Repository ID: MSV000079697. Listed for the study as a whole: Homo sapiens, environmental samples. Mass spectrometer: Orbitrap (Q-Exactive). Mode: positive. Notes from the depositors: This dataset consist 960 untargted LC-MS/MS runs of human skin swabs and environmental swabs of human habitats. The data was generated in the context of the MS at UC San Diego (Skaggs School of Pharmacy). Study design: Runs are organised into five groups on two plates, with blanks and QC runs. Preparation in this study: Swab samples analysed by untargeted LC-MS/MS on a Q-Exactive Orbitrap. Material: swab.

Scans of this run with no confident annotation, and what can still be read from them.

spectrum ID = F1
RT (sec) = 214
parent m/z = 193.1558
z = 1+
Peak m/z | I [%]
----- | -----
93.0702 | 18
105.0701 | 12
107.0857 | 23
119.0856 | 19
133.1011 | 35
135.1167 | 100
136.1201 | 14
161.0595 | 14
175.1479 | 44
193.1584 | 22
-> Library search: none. No confident formula. Fragments with one fitting formula: 135.1167 C10H15+, 119.0856 C9H11+.

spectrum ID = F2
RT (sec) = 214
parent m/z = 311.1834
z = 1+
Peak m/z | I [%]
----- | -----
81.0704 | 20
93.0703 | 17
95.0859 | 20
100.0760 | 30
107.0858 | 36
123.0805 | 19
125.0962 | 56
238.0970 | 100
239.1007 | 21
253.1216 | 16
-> Composition C17H27O5+; not identified further. This ion alone may not settle the call.

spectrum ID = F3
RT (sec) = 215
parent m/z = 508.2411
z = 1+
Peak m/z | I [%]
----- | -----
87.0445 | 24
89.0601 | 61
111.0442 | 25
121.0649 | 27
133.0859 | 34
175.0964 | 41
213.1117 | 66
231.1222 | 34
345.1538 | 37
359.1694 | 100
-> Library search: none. Formula candidates: C26H35N3NaO6+ 0.08. Fragments with one fitting formula: 121.0649 C8H9O+, 111.0442 C6H7O2+, 89.0601 C4H9O2+, 87.0445 C4H7O2+.

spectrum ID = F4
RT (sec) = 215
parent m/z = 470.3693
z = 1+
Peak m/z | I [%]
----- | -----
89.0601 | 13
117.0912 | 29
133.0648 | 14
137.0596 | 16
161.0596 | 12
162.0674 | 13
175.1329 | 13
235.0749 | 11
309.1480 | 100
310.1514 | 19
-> Best ion formula, uncertain: C23H52NO8+. This scan alone may not settle the call.

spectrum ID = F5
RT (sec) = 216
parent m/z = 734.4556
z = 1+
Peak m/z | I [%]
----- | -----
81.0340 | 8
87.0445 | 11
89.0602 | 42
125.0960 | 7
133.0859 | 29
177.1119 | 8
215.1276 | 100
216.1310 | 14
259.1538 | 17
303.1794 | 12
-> C33H68NO16+; most likely C33H64O16 as [M+NH4]+. No structure assigned. This scan alone may not settle the call.

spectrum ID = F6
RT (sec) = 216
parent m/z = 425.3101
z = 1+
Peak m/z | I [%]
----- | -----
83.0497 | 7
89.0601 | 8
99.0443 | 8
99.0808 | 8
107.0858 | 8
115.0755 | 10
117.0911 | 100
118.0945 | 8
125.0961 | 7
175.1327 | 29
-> Likely PPG (7), CC(O)COC(C)COC(C)COC(C)COC(C)COC(C)COC(C)CO or a close isomer (C21H44O8, [M+H]+). Class: Organooxygen compounds.
Ranked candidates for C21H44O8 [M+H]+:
- 34% PPG (7), CC(O)COC(C)COC(C)COC(C)COC(C)COC(C)COC(C)CO
- 5% OCCCOCCCOCCCOCCCOCCCOCCCOCCCO
- 4% CC(O)COCC(C)OCC(C)OCC(C)OCC(C)OCC(C)OCC(C)O
- 57% none of these

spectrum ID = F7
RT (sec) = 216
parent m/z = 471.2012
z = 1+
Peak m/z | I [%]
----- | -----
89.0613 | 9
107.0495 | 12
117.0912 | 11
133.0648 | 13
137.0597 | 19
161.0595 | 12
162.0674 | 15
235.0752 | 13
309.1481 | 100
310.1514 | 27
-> Best ion formula, uncertain: C26H31O8+.

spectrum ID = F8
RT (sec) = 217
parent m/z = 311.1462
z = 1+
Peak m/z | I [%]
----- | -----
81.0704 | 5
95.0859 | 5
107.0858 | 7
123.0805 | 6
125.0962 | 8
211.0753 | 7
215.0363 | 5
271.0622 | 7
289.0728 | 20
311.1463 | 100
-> Composition C14H24NaO6+; not identified further. This ion alone may not settle the call.

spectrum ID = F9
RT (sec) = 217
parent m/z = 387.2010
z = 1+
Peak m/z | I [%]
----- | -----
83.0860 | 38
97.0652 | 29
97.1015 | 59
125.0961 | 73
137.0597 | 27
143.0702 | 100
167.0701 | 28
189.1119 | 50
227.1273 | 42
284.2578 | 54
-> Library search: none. Formula candidates: C19H31O8+ 0.85. Fragments with one fitting formula: 97.1015 C7H13+, 97.0652 C6H9O+, 83.0860 C6H11+.

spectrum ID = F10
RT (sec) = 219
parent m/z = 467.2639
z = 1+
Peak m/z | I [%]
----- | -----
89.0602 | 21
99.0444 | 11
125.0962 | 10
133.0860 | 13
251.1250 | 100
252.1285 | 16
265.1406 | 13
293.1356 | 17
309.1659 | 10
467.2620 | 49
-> Best ion formula, uncertain: C25H39O8+. This scan alone may not settle the call. Some main peaks are unassigned, so the spectrum may be mixed.

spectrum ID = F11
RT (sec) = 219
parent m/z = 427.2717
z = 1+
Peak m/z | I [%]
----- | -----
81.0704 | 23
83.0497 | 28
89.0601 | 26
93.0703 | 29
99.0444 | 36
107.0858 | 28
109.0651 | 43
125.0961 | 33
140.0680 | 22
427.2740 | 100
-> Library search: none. No confident formula. Fragments with one fitting formula: 109.0651 C7H9O+, 107.0858 C8H11+, 99.0444 C5H7O2+, 93.0703 C7H9+, 83.0497 C5H7O+.

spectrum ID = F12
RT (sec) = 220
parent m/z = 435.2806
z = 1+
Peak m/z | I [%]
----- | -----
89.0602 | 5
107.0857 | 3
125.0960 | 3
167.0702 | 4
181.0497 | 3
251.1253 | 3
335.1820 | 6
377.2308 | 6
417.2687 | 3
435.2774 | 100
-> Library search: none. No confident formula. Fragments with one fitting formula: 107.0857 C8H11+, 89.0602 C4H9O2+.

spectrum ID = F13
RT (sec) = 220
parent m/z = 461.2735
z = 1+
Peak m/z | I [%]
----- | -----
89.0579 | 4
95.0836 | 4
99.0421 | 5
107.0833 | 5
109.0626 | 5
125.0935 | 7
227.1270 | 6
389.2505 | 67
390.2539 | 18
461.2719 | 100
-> Best ion formula, uncertain: C21H42NaO9+. This scan alone may not settle the call.
Ranked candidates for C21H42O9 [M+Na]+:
- 13% CC(O)COC(C)COC(C)COC(C)COC(C)COC(C)COCCC(=O)O
- 6% CC(O)COC(C)COC(C)COC(C)COC(C)COC(C)COC(C)C(=O)O (in silico)
- 81% none of these

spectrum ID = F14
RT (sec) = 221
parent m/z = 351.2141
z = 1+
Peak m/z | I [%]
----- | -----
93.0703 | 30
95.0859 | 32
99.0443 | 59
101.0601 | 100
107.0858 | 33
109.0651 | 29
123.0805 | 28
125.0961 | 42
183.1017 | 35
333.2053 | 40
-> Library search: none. Formula candidates: C18H32NaO5+ 0.37. Mass differences fit H2O to 333.2053. Fragments with one fitting formula: 107.0858 C8H11+, 101.0601 C5H9O2+, 99.0443 C5H7O2+, 95.0859 C7H11+, 93.0703 C7H9+.

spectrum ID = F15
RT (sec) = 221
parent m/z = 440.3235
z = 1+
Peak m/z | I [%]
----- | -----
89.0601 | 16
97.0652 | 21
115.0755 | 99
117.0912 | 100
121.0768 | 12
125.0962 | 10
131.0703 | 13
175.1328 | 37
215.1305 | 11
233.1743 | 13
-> C21H46NO8+; most likely C21H42O8 as [M+NH4]+. No structure assigned.

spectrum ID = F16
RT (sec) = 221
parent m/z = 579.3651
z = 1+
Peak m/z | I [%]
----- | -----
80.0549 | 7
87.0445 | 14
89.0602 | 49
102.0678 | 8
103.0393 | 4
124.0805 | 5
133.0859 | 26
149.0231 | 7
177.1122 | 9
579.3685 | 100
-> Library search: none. No confident formula. Fragments with one fitting formula: 103.0393 C4H7O3+, 89.0602 C4H9O2+, 87.0445 C4H7O2+.

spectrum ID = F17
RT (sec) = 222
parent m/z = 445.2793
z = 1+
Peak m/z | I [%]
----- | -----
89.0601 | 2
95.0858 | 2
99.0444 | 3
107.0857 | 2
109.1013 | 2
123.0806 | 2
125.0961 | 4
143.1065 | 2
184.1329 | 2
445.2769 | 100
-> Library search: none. Formula candidates: C23H41O8+ 0.82. If right, neutral C23H40O8, [M+H]+. Fragments with one fitting formula: 109.1013 C8H13+, 107.0857 C8H11+, 99.0444 C5H7O2+, 95.0858 C7H11+, 89.0601 C4H9O2+.

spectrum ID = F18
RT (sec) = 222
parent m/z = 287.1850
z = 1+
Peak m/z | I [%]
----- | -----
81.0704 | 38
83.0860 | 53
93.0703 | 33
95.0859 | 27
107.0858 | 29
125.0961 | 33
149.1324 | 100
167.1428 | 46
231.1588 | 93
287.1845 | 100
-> C15H27O5+; most likely C15H26O5 as [M+H]+. No structure assigned.
Ranked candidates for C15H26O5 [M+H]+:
- 22% 12-(oxiran-2-ylmethoxy)-12-oxododecanoic acid, O=C(O)CCCCCCCCCCC(=O)OCC1CO1
- 4% O=C1CCCCCCCCCCC(=O)OC(CO)CO1 (in silico)
- 74% none of these

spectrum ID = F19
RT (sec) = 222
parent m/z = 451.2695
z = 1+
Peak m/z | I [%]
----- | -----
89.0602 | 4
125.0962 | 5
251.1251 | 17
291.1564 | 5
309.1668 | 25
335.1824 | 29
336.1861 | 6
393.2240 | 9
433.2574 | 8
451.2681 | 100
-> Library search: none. No confident formula. Fragments with one fitting formula: 89.0602 C4H9O2+.

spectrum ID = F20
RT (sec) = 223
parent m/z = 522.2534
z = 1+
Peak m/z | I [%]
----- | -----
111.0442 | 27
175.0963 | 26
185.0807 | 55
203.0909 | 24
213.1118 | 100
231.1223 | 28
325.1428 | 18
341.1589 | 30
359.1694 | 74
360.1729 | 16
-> Best ion formula, uncertain: C23H40NO12+.

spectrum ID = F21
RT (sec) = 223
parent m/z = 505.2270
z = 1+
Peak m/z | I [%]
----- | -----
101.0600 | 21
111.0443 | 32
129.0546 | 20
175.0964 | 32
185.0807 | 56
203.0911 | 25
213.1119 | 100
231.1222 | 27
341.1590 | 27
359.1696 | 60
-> Best ion formula, uncertain: C23H37O12+.

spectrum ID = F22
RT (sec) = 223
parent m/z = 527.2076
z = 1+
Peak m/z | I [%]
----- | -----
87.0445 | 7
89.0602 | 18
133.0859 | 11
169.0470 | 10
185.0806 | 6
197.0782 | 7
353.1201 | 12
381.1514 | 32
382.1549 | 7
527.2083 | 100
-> Best ion formula, uncertain: C23H36NaO12+.

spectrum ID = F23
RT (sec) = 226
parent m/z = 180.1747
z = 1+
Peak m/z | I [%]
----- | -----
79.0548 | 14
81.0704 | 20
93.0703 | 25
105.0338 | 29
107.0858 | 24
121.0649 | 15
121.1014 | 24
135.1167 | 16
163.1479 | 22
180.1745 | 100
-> Composition C12H22N+; not identified further. May be an in-source fragment.

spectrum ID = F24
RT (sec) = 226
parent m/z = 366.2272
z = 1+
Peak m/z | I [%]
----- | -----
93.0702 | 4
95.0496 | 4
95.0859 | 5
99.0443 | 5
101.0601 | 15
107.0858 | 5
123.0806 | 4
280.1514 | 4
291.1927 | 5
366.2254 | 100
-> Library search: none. No confident formula. Fragments with one fitting formula: 107.0858 C8H11+, 101.0601 C5H9O2+, 99.0443 C5H7O2+, 95.0859 C7H11+, 93.0702 C7H9+.

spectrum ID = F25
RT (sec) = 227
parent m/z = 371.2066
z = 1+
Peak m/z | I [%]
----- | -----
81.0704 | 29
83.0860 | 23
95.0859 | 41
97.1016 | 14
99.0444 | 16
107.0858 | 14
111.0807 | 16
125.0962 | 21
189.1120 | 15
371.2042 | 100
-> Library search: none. Formula candidates: C19H31O7+ 0.82. Fragments with one fitting formula: 111.0807 C7H11O+, 99.0444 C5H7O2+, 95.0859 C7H11+, 83.0860 C6H11+, 81.0704 C6H9+.

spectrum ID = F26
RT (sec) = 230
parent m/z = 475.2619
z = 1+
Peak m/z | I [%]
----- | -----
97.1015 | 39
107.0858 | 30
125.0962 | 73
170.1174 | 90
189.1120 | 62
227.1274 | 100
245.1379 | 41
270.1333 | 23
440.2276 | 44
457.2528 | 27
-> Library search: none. No confident formula. Mass differences fit H2O to 457.2528. Fragments with one fitting formula: 107.0858 C8H11+, 97.1015 C7H13+.

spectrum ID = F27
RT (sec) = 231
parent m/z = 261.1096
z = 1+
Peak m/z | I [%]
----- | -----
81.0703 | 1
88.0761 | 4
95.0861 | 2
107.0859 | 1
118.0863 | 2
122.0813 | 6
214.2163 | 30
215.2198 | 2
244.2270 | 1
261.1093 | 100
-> Best ion formula, uncertain: C13H18NaO4+. This scan alone may not settle the call.

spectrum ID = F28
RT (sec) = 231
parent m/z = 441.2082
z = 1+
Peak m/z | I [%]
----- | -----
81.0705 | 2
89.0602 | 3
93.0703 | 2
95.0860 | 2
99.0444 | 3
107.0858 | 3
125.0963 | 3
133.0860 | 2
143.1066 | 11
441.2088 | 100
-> Best ion formula, uncertain: C20H34NaO9+.

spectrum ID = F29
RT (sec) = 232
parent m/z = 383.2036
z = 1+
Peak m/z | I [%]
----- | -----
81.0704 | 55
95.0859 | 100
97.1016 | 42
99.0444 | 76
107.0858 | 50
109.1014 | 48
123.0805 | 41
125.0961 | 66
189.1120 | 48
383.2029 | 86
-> [M+Na]+ of C18H32O7; best candidate, uncertain: Tributyl citrate, CCCCOC(=O)CC(O)(CC(=O)OCCCC)C(=O)OCCCC. The call may need more than this one scan.
Ranked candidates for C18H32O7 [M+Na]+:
- 51% Tributyl citrate, CCCCOC(=O)CC(O)(CC(=O)OCCCC)C(=O)OCCCC
- 49% none of these

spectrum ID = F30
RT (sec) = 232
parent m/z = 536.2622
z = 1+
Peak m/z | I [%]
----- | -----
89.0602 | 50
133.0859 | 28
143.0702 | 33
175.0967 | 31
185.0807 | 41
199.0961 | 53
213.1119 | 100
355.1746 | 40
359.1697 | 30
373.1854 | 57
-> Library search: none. No confident formula. Fragments with one fitting formula: 143.0702 C7H11O3+, 89.0602 C4H9O2+.
